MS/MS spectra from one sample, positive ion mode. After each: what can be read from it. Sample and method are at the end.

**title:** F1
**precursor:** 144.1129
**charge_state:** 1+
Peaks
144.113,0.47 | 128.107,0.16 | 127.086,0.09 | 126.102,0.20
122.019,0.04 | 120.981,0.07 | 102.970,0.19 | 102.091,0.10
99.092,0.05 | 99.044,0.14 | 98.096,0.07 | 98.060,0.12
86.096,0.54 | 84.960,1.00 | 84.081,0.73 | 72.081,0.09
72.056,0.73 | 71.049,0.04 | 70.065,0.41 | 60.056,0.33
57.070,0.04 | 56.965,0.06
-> Likely formula C6H13N3O ([M+H]+, ion C6H14N3O+). (p = 0.83). Observed at 24 s.
Possible structures for C6H13N3O [M+H]+ (probability): 2-(2-hydroxy-2-methylcyclobutyl)guanidine, CC1(O)CCC1N=C(N)N (0.06) | CC1(C)OC1CNC(=N)N (in silico) (0.04) | 2-(2-methyl-3-oxobutyl)guanidine, CC(=O)C(C)CN=C(N)N (0.03) | something else (0.87)
Fragment ions: 70.065 C4H8N+ | 72.081 C4H10N+ | 84.081 C5H10N+ | 86.096 C5H12N+ | 98.060 C5H8NO+ | 99.092 C5H11N2+ | 102.091 C5H12NO+ | 126.102 C6H12N3+ | 127.086 C6H11N2O+ | 144.113 precursor

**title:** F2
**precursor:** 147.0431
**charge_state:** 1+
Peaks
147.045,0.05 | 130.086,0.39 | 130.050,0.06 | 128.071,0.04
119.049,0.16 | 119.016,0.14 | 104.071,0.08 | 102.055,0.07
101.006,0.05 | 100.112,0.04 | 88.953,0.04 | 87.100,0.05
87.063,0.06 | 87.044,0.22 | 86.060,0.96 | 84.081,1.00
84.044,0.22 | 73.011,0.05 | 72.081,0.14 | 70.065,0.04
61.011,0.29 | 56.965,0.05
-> Neutral losses: CO to 119.049. By mass alone: 86.060 C4H8NO+, 84.081 C5H10N+, 84.044 C4H6NO+, 72.081 C4H10N+. Commonly read as 84.081 (lysine or pipecolate immonium), 84.044 (glutamate or glutamine fragment), though other structures fit. Observed at 25 s.

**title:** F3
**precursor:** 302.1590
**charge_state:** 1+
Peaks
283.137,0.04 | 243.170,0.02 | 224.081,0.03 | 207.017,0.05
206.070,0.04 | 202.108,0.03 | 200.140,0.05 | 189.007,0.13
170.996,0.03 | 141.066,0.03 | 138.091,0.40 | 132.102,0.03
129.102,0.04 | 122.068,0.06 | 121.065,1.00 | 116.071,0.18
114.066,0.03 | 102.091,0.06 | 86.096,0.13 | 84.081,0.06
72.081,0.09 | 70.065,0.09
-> Best ion formula, uncertain: C14H24NO6+. (p = 0.59). Observed at 25 s.
Fragment ions: 70.065 C4H8N+ | 72.081 C4H10N+ | 84.081 C5H10N+ | 86.096 C5H12N+ | 102.091 C5H12NO+ | 116.071 C5H10NO2+ | 121.065 C8H9O+ | 138.091 C8H12NO+

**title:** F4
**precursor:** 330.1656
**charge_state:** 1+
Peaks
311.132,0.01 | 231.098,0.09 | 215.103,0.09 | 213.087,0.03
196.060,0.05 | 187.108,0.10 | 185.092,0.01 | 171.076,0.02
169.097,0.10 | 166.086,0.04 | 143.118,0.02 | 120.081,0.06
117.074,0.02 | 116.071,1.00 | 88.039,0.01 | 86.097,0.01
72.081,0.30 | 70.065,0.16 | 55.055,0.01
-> Likely Val-Asp-Pro, CC(C)C(N)C(=O)NC(CC(=O)O)C(=O)N1CCCC1C(=O)O or a close isomer (C14H23N3O6, [M+H]+). (p = 0.77). Observed at 29 s.
Possible structures for C14H23N3O6 [M+H]+ (probability): Val-Asp-Pro, CC(C)C(N)C(=O)NC(CC(=O)O)C(=O)N1CCCC1C(=O)O (0.77) | something else (0.23)
Fragment ions: 70.065 C4H8N+ | 72.081 C4H10N+ | 116.071 C5H10NO2+ | 120.081 C8H10N+ | 166.086 C9H12NO2+ | 169.097 C8H13N2O2+ | 187.108 C8H15N2O3+ | 196.060 C9H10NO4+ | 215.103 C9H15N2O4+ | 231.098 C9H15N2O5+

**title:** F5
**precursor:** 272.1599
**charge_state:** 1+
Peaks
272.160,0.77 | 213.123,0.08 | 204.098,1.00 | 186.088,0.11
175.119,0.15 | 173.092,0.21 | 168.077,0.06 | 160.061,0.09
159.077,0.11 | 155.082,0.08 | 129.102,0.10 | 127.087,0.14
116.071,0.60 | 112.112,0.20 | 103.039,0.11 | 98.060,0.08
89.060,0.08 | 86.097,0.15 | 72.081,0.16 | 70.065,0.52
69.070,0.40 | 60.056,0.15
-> Best ion formula, uncertain: C12H22N3O4+. (p = 0.59). Observed at 31 s.
Fragment ions: 69.070 C5H9+ | 70.065 C4H8N+ | 72.081 C4H10N+ | 86.097 C5H12N+ | 89.060 C4H9O2+ | 98.060 C5H8NO+ | 103.039 C4H7O3+ | 112.112 C7H14N+ | 116.071 C5H10NO2+ | 127.087 C6H11N2O+ | 129.102 C6H13N2O+ | 155.082 C7H11N2O2+ | 159.077 C6H11N2O3+ | 160.061 C6H10NO4+ | 168.077 C7H10N3O2+ | 173.092 C7H13N2O3+ | 186.088 C7H12N3O3+ | 204.098 C7H14N3O4+ | 213.123 C10H17N2O3+ | 272.160 precursor

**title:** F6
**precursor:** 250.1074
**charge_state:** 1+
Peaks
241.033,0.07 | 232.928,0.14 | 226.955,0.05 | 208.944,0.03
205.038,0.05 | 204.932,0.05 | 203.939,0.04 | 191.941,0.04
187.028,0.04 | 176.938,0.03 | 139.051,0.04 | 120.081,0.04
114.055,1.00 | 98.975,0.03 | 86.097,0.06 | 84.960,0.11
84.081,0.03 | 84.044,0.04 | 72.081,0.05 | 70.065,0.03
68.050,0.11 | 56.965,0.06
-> Best ion formula, uncertain: C13H16NO4+. (p = 0.59). Observed at 48 s.
Fragment ions: 68.050 C4H6N+ | 72.081 C4H10N+ | 86.097 C5H12N+ | 114.055 C5H8NO2+ | 120.081 C8H10N+

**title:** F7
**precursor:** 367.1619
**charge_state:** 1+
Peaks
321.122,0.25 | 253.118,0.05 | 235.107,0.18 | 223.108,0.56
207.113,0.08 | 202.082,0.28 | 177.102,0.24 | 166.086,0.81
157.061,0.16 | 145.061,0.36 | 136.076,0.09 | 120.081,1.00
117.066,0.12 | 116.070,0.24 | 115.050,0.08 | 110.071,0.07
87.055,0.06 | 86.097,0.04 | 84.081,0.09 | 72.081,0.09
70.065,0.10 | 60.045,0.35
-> [M+H]+ of C16H22N4O6; a weak lead is NC(CO)C(=O)NCC(=O)NCC(=O)NC(Cc1ccccc1)C(=O)O or something close to it. (p = 0.52). Observed at 60 s.
Possible structures for C16H22N4O6 [M+H]+ (probability): NC(CO)C(=O)NCC(=O)NCC(=O)NC(Cc1ccccc1)C(=O)O (0.26) | something else (0.74)
Fragment ions: 60.045 C2H6NO+ | 70.065 C4H8N+ | 72.081 C4H10N+ | 84.081 C5H10N+ | 87.055 C3H7N2O+ | 110.071 C5H8N3+ | 115.050 C4H7N2O2+ | 116.070 C5H10NO2+ | 117.066 C4H9N2O2+ | 120.081 C8H10N+ | 136.076 C8H10NO+ | 145.061 C5H9N2O3+ | 157.061 C6H9N2O3+ | 166.086 C9H12NO2+ | 177.102 C10H13N2O+ | 202.082 C7H12N3O4+ | 207.113 C11H15N2O2+ | 223.108 C11H15N2O3+ | 235.107 C12H15N2O3+ | 253.118 C12H17N2O4+

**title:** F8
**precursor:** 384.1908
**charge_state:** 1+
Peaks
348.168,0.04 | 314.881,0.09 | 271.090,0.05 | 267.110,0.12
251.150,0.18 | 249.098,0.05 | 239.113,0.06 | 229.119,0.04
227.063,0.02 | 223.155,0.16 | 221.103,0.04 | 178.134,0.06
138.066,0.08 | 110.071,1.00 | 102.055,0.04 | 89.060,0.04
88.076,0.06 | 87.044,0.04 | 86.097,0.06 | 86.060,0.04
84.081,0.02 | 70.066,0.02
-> By mass alone: 138.066 C6H8N3O+, 110.071 C5H8N3+, 88.076 C4H10NO+, 86.097 C5H12N+. Commonly read as 110.071 (histidine immonium), though other structures fit. Observed at 65 s.

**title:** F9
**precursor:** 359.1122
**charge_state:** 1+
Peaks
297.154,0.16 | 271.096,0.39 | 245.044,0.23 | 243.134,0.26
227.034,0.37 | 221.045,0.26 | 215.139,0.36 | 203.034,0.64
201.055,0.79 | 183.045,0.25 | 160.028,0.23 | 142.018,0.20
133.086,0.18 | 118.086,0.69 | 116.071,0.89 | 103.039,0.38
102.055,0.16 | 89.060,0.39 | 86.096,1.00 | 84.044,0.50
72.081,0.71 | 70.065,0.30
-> By mass alone: 118.086 C5H12NO2+, 116.071 C5H10NO2+, 103.039 C4H7O3+, 102.055 C4H8NO2+, 89.060 C4H9O2+, 86.096 C5H12N+, 84.044 C4H6NO+, 72.081 C4H10N+, 70.065 C4H8N+. Commonly read as 89.060 (polyethylene glycol unit), 86.096 (leucine or isoleucine immonium), 84.044 (glutamate or glutamine fragment), though other structures fit. Observed at 70 s.

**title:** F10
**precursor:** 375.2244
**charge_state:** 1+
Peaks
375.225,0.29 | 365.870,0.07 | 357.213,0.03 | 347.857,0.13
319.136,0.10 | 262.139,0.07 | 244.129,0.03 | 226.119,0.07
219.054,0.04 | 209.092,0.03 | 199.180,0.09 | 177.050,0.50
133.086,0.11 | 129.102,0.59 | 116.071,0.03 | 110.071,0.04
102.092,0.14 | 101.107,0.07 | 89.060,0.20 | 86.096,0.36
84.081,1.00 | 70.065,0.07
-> By mass alone: 129.102 C6H13N2O+, 102.092 C5H12NO+, 101.107 C5H13N2+, 89.060 C4H9O2+, 86.096 C5H12N+, 84.081 C5H10N+, 70.065 C4H8N+. Commonly read as 89.060 (polyethylene glycol unit), 86.096 (leucine or isoleucine immonium), 84.081 (lysine or pipecolate immonium), though other structures fit. Observed at 106 s.

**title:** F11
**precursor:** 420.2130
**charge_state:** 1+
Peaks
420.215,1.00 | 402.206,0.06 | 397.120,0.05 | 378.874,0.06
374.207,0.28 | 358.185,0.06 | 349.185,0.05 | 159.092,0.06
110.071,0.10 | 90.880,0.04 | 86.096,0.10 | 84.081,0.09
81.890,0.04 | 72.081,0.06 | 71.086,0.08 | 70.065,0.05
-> Formula candidates: C21H30N3O6+ 0.85. If right, neutral C21H29N3O6, [M+H]+. If C21H30N3O6+: main product ions: 374.207 C20H28N3O4+, 159.092 C10H11N2+, 110.071 C5H8N3+, 86.096 C5H12N+, 84.081 C5H10N+, 72.081 C4H10N+, 71.086 C5H11+, 70.065 C4H8N+. Neutral losses: CH2O2 to 374.207. Observed at 113 s.

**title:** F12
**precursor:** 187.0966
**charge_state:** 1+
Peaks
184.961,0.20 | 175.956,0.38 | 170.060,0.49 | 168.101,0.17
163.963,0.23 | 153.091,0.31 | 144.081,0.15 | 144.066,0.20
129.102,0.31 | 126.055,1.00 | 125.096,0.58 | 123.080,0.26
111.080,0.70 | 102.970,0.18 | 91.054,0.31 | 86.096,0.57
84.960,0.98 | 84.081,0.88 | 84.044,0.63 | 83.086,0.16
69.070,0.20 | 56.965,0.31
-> Neutral losses: CH2O2 + H2O to 123.080. By mass alone: 144.081 C10H10N+, 144.066 C6H10NO3+, 126.055 C6H8NO2+, 125.096 C8H13O+, 123.080 C8H11O+, 111.080 C7H11O+, 84.081 C5H10N+, 83.086 C6H11+, 69.070 C5H9+. Commonly read as 84.081 (lysine or pipecolate immonium), though other structures fit. Observed at 136 s.

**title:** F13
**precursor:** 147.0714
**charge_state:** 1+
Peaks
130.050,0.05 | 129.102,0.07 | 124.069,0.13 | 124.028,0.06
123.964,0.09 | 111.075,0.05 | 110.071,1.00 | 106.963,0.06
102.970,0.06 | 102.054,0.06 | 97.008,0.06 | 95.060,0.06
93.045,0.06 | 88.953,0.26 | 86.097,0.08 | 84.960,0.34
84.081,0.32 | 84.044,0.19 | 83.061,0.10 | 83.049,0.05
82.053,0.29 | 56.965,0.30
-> By mass alone: 86.097 C5H12N+, 84.081 C5H10N+, 83.061 C4H7N2+. Commonly read as 84.081 (lysine or pipecolate immonium), though other structures fit. Observed at 137 s.

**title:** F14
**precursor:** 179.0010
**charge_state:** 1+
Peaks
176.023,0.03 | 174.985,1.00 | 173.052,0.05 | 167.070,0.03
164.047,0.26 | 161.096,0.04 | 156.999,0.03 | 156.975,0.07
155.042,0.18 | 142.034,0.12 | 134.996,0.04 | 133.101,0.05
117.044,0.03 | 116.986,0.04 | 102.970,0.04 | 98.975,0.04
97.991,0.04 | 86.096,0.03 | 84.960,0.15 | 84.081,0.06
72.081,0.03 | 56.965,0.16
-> No annotation. Observed at 172 s.

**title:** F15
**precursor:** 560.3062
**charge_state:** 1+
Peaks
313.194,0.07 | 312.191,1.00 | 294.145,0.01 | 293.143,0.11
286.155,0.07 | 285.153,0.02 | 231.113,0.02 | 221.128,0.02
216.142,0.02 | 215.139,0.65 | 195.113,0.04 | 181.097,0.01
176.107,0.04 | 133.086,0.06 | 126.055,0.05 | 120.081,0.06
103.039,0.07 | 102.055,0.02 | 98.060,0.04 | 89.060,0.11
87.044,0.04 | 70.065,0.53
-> By mass alone: 126.055 C6H8NO2+, 120.081 C8H10N+, 103.039 C4H7O3+, 89.060 C4H9O2+, 70.065 C4H8N+. Commonly read as 70.065 (proline immonium), though other structures fit. Observed at 177 s.

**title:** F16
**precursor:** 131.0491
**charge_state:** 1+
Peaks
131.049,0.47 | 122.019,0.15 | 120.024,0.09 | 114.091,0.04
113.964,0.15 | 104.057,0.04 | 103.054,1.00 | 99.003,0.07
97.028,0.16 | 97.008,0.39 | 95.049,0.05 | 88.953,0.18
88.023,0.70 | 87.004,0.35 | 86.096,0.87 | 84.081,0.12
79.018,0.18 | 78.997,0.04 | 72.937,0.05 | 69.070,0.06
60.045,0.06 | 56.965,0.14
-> Neutral losses: CO to 103.054. By mass alone: 103.054 C8H7+, 84.081 C5H10N+, 79.018 C5H3O+, 69.070 C5H9+. Observed at 181 s.

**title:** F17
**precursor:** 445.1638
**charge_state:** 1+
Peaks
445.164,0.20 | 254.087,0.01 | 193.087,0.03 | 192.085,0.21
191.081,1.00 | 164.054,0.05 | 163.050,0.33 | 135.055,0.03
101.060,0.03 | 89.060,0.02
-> Formula candidates: C22H26ClN4O4+ 0.21. Observed at 199 s.

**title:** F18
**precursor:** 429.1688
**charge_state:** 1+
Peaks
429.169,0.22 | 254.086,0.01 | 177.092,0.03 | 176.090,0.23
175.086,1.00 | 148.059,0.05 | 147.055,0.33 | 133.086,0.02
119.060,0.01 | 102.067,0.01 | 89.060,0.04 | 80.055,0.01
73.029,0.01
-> Formula candidates: C22H26ClN4O3+ 0.26. Observed at 222 s.

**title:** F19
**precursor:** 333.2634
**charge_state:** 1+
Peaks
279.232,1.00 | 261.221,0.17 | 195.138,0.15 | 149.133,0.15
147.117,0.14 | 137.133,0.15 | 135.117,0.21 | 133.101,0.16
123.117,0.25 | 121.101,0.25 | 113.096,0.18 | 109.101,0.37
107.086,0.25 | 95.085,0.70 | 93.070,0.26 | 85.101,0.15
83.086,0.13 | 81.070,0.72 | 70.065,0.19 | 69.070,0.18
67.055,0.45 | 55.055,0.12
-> Neutral losses: 3 H2O to 279.232. By mass alone: 123.117 C9H15+, 121.101 C9H13+, 113.096 C7H13O+, 109.101 C8H13+, 107.086 C8H11+, 95.085 C7H11+, 93.070 C7H9+, 85.101 C6H13+, 83.086 C6H11+, 81.070 C6H9+, 70.065 C4H8N+, 69.070 C5H9+, 67.055 C5H7+, 55.055 C4H7+. Commonly read as 70.065 (proline immonium), though other structures fit. Observed at 276 s.

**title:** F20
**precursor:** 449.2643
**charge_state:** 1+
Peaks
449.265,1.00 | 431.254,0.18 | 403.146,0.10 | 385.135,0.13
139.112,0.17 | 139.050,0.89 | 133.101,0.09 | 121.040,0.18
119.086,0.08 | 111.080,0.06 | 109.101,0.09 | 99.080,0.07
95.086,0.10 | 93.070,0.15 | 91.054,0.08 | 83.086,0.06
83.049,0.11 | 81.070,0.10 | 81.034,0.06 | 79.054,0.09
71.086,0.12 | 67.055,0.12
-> Formula candidates: C24H37N2O6+ 0.88. If right, neutral C24H36N2O6, [M+H]+. If C24H37N2O6+: fragments: 431.254 C24H35N2O5+, 139.112 C9H15O+, 139.050 C6H7N2O2+, 121.040 C6H5N2O+, 119.086 C9H11+, 111.080 C7H11O+, 109.101 C8H13+, 99.080 C6H11O+, 95.086 C7H11+, 93.070 C7H9+, 91.054 C7H7+, 83.086 C6H11+, 83.049 C5H7O+, 81.070 C6H9+, 81.034 C5H5O+, 79.054 C6H7+, 71.086 C5H11+, 67.055 C5H7+. Neutral losses: H2O to 431.254. Observed at 295 s.

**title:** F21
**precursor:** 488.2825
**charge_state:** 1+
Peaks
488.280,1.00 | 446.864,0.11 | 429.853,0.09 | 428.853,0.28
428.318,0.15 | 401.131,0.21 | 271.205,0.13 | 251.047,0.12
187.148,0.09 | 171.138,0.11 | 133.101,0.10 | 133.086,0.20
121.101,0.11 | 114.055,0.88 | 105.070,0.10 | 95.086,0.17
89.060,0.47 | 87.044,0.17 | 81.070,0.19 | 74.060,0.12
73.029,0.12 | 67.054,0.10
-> By mass alone: 171.138 C10H19O2+, 121.101 C9H13+, 114.055 C5H8NO2+, 105.070 C8H9+, 95.086 C7H11+, 89.060 C4H9O2+, 87.044 C4H7O2+, 81.070 C6H9+, 74.060 C3H8NO+, 73.029 C3H5O2+, 67.054 C5H7+. Commonly read as 89.060 (polyethylene glycol unit), though other structures fit. Observed at 308 s.

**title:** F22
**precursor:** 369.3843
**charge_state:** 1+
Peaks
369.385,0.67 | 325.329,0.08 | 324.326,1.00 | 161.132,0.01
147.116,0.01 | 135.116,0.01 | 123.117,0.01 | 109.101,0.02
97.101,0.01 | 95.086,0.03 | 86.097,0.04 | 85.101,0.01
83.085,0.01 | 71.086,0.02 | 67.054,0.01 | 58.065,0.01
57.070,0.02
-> Likely Stearamidopropyl dimethylamine, CCCCCCCCCCCCCCCCCC(=O)NCCCN(C)C or a close isomer (C23H48N2O, [M+H]+). (p = 0.77). Observed at 449 s.
Possible structures for C23H48N2O [M+H]+ (probability): Stearamidopropyl dimethylamine, CCCCCCCCCCCCCCCCCC(=O)NCCCN(C)C (0.77) | N-[3-(dimethylamino)propyl]-16-methylheptadecanamide, CC(C)CCCCCCCCCCCCCCC(=O)NCCCN(C)C (0.03) | something else (0.20)
Fragment ions: 324.326 C21H42NO+ | 369.385 precursor

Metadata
Sample origin: Homo sapiens
Instrument: Q Exactive
Study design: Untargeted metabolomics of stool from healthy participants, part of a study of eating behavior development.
Material: stool
Method: C18 RP-UHPLC, Q Exactive, positive mode
Clinical group: healthy
Extract: ethanol-water (9:1)
Study: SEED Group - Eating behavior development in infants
Tags: Metabolomics
